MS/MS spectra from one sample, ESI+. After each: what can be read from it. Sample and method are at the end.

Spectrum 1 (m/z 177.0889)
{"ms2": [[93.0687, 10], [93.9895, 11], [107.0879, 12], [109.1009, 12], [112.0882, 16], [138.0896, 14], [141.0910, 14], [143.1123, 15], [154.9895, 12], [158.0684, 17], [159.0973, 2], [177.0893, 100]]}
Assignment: Composition C9H14NaO2+; not identified further. Another ion of the same compound would help confirm this. Eluted at 260 s.

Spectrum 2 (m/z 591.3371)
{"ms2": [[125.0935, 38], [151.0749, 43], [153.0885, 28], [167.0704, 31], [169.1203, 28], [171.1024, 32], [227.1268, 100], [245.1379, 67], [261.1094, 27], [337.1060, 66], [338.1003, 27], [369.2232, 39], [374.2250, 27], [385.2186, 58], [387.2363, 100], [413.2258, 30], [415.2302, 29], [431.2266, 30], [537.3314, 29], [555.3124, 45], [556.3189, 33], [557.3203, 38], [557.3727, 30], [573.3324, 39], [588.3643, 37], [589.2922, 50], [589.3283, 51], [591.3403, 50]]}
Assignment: Neutral losses: 2 H2O to 555.3124. By mass alone: 167.0704 C9H11O3+. No formula scored well. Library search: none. Eluted at 284 s.

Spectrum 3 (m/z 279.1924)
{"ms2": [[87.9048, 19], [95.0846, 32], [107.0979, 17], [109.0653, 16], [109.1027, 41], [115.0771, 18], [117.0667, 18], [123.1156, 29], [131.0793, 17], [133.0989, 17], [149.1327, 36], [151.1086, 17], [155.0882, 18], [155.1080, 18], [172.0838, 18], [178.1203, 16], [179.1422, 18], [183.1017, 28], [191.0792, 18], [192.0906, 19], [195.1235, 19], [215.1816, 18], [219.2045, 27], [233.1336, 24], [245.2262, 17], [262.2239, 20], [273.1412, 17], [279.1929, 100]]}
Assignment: Composition C15H28NaO3+; not identified further. Another ion of the same compound would help confirm this. Some main peaks are unassigned, so the spectrum may be mixed. Eluted at 343 s.

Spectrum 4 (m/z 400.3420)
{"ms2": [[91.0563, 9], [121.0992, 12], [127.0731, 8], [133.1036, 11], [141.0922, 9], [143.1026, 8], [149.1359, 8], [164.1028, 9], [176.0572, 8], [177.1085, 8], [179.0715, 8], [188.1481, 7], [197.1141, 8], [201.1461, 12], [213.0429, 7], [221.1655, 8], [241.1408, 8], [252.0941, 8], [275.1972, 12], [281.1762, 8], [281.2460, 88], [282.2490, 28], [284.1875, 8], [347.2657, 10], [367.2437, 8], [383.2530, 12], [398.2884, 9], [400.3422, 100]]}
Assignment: Tentative composition C23H46NO4+. Eluted at 350 s.

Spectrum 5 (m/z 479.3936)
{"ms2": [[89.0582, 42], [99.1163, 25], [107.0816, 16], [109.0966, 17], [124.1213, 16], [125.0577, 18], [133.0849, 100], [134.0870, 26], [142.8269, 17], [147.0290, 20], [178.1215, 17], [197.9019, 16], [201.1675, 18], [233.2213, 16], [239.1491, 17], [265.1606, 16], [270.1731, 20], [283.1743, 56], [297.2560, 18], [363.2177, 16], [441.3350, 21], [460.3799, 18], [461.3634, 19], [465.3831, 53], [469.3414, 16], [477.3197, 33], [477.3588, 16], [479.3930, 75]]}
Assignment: Tentative composition C26H55O7+. Some main peaks are unassigned, so the spectrum may be mixed. Eluted at 447 s.

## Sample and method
Species: Homo sapiens
Acquired on: maXis
Preparation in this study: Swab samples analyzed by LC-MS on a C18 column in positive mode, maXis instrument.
Run details: method: C18 column, positive mode, maXis; material: skin swab, foot
Study: Surferbiome London
